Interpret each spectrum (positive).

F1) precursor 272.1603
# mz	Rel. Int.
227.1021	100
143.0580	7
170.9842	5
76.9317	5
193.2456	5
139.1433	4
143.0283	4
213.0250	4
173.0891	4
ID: Neutral losses: C2H7N to 227.1021. Candidate ion formulas, none certain: C12H22N3O4+, score 0.11. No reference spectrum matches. Retention time: 146 s.

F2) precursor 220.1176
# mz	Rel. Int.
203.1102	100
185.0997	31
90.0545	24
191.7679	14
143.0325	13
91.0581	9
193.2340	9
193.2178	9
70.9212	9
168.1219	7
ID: Ion formula probably C9H18NO5+. This scan alone may not settle the call. Much of the strong signal is not assigned to this ion. Retention time: 160 s.

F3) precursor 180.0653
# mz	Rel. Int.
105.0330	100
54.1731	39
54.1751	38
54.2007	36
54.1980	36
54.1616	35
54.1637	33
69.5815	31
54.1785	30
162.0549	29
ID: Ion C9H10NO3+, likely [M+H]+ of C9H9NO3; structure open. Much of the strong signal is not assigned to this ion. Retention time: 161 s.

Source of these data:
Sample origin: Homo sapiens
Instrument: LTQ Orbitrap
Treatment: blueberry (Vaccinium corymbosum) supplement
Time: 360 min
Method: positive ionization, DDA, LTQ Orbitrap
Material: urine
Title: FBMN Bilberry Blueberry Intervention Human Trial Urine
